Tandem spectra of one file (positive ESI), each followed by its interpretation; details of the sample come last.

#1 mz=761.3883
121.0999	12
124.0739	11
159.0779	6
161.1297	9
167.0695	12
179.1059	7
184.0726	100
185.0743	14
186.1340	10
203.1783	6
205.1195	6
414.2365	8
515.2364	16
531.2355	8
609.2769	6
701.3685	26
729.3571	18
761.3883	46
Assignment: Mass differences fit CH4O to 729.3571, C2H4O2 to 701.3685. Formula: undetermined. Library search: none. Observed at 962 s.

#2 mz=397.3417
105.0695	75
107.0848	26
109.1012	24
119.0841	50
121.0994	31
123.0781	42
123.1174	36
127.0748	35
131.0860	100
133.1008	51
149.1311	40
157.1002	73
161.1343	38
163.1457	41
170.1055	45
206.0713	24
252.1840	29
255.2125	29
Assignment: Fragments with one fitting formula: 131.0860 C10H11+, 123.1174 C9H15+, 109.1012 C8H13+, 105.0695 C8H9+. Formula candidates: C23H45N2O3+, score 0.41. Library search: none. Observed at 966 s.

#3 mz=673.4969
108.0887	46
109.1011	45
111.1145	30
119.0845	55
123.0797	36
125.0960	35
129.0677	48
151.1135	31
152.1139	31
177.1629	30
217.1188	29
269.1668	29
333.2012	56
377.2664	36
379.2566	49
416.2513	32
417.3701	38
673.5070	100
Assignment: Fragments with one fitting formula: 109.1011 C8H13+. Formula: undetermined. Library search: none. Observed at 967 s.

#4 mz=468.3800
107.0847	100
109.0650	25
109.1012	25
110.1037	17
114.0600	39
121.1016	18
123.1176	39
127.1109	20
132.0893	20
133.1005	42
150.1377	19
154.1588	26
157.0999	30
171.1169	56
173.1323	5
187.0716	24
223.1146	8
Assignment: Fragments with one fitting formula: 171.1169 C13H15+, 154.1588 C10H20N+, 123.1176 C9H15+, 109.1012 C8H13+. Formula candidates: C26H50N3O4+, score 0.31. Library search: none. Observed at 971 s.

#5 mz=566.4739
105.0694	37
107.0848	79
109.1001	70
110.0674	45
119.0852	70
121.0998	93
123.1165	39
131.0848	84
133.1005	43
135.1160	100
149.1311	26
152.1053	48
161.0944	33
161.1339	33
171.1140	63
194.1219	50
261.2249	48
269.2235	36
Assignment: Fragments with one fitting formula: 123.1165 C9H15+, 119.0852 C9H11+, 105.0694 C8H9+. Formula: undetermined. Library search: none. Observed at 968 s.

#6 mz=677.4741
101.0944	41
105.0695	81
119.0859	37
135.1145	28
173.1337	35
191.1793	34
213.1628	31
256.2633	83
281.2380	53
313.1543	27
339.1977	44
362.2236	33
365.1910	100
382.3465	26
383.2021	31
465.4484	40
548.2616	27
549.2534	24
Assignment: Fragments with one fitting formula: 119.0859 C9H11+, 105.0695 C8H9+. Formula: undetermined. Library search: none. Observed at 955 s.

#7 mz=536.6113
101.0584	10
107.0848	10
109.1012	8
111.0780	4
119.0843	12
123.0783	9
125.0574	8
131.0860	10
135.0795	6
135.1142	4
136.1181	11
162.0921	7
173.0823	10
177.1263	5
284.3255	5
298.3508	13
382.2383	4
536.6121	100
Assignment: Fragments with one fitting formula: 131.0860 C10H11+, 109.1012 C8H13+. Formula: undetermined. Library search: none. Observed at 974 s.

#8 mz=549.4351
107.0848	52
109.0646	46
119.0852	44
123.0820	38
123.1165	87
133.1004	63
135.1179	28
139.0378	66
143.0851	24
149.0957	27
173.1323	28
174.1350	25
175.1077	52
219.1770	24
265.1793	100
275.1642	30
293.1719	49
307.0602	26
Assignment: Fragments with one fitting formula: 173.1323 C13H17+, 143.0851 C11H11+, 123.1165 C9H15+, 119.0852 C9H11+. Formula: undetermined. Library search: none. Observed at 975 s.

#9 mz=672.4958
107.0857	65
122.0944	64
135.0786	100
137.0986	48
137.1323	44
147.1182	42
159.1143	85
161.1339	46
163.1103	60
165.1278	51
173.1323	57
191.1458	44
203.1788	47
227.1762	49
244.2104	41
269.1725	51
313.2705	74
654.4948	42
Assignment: Fragments with one fitting formula: 173.1323 C13H17+, 165.1278 C11H17O+, 137.1323 C10H17+, 107.0857 C8H11+. Formula: undetermined. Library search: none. Observed at 955 s.

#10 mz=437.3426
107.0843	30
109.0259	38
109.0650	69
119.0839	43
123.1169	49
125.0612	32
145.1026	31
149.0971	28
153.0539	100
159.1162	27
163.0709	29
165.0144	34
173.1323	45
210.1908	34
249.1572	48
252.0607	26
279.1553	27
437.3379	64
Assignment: Best ion formula, uncertain: C30H45O2+. Much of the strong signal is not assigned to this ion. Observed at 954 s.

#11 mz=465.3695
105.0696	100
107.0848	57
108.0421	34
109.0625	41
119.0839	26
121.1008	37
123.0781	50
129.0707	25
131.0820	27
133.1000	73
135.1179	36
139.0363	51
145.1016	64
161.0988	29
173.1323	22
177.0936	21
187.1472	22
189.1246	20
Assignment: Fragments with one fitting formula: 173.1323 C13H17+, 145.1016 C11H13+, 105.0696 C8H9+. Formula: undetermined. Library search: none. Observed at 951 s.

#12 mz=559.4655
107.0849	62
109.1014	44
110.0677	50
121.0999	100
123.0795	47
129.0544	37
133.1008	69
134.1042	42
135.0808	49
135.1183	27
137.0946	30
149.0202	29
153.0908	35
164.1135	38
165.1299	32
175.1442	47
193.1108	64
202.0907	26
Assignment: Fragments with one fitting formula: 135.0808 C9H11O+, 109.1014 C8H13+. Formula: undetermined. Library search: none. Observed at 956 s.

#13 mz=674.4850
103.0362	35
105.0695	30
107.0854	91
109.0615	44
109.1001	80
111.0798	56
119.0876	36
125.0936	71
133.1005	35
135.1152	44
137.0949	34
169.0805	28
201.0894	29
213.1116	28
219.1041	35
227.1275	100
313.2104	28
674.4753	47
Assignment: Fragments with one fitting formula: 107.0854 C8H11+, 105.0695 C8H9+. Formula: undetermined. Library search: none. Observed at 956 s.

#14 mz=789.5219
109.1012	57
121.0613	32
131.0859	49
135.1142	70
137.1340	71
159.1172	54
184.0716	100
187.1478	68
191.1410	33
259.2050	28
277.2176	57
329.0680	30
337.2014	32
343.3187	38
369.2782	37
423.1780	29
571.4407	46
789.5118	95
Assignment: Fragments with one fitting formula: 159.1172 C12H15+, 131.0859 C10H11+, 109.1012 C8H13+. Formula: undetermined. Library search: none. Observed at 958 s.

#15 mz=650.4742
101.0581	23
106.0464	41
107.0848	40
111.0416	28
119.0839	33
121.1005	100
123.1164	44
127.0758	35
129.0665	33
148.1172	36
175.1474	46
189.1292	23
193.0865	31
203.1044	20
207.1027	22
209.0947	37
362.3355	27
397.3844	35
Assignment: Fragments with one fitting formula: 127.0758 C7H11O2+, 123.1164 C9H15+. Formula: undetermined. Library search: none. Observed at 960 s.

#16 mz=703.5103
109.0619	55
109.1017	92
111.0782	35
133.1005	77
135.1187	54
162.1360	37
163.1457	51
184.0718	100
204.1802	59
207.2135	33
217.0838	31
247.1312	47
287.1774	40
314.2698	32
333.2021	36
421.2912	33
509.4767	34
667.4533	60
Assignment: Fragments with one fitting formula: 109.1017 C8H13+. Formula: undetermined. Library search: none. Observed at 961 s.

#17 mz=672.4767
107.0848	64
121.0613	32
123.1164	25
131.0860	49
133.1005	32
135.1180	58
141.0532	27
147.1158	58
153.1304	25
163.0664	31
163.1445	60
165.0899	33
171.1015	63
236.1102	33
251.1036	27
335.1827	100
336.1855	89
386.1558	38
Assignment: Fragments with one fitting formula: 131.0860 C10H11+, 123.1164 C9H15+. Formula: undetermined. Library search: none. Observed at 957 s.

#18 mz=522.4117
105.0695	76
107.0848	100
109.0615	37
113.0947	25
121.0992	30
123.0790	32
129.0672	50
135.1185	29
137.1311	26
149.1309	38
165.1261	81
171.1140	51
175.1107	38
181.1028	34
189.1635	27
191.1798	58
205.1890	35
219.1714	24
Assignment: Fragments with one fitting formula: 105.0695 C8H9+. Formula: undetermined. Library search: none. Observed at 960 s.

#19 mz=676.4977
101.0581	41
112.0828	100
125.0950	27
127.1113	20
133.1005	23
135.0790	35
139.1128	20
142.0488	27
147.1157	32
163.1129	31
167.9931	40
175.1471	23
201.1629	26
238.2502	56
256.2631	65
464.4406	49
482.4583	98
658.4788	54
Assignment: Formula: undetermined. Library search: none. Observed at 954 s.

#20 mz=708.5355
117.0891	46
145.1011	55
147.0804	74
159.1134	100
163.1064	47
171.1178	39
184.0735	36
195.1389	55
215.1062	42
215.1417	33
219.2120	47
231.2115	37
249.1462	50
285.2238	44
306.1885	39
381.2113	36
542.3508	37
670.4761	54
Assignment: Fragments with one fitting formula: 163.1064 C6H15N2O3+, 145.1011 C11H13+. Formula: undetermined. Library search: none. Observed at 976 s.

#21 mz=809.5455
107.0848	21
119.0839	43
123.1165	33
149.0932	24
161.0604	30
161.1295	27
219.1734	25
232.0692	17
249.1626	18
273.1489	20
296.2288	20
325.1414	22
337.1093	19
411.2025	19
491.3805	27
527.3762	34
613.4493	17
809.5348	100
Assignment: Fragments with one fitting formula: 123.1165 C9H15+. Formula: undetermined. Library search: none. Observed at 964 s.

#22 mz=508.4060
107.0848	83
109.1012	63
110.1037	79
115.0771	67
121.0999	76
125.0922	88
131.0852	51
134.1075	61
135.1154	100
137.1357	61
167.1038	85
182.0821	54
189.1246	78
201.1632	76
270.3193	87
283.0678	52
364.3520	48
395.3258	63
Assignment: Fragments with one fitting formula: 131.0852 C10H11+, 109.1012 C8H13+. Formula: undetermined. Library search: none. Observed at 960 s.

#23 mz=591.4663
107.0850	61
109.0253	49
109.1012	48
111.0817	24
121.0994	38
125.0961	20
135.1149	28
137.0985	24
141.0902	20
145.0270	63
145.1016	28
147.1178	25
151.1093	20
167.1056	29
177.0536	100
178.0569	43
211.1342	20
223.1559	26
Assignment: Fragments with one fitting formula: 145.1016 C11H13+, 109.1012 C8H13+, 107.0850 C8H11+. Formula: undetermined. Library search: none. Observed at 957 s.

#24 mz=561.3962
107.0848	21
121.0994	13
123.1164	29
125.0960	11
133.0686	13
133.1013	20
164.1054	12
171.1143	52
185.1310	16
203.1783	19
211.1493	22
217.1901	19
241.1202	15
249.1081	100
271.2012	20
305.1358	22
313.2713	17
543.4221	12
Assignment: Fragments with one fitting formula: 123.1164 C9H15+. Formula: undetermined. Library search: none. Observed at 956 s.

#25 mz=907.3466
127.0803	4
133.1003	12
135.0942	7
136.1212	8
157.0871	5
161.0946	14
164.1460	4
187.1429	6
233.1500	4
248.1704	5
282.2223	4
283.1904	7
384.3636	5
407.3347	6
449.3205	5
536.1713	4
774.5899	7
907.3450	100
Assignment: Tentatively CC(C)(c1ccccc1)c1ccc(OP2(=O)OCC3(CO2)COP(=O)(Oc2ccc(C(C)(C)c4ccccc4)cc2C(C)(C)c2ccccc2)OC3)c(C(C)(C)c2ccccc2)c1 (C53H58O8P2, [M+Na]+). Another ion of the same compound would help confirm this. Estimated probability 0.63. Observed at 951 s.
Peak formulas, by exact mass: 907.3450 C53H58NaO8P2+ precursor | 283.1904 C16H27O4+ | 233.1500 C13H22NaO2+ | 161.0946 C11H13O+

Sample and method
Species: Oldenlandia diffusa
Mass spectrometer: 6545 Q-TOF LC/MS
Preparation in this study: 50% ethanol extract; LC-Q-TOF (Agilent 6545), positive ion mode, data-dependent acquisition.
Study design: Herbal medicine extract of Oldenlandia diffusa (BHSSC) was prepared with 50% ethanol and profiled by LC-Q-TOF in positive ion mode. Five replicate data-dependent acquisition runs are provided with no comparison groups.
Sample metadata: extract: 50% ethanol; material: herbal medicine (traditional Chinese medicine) extract
Title: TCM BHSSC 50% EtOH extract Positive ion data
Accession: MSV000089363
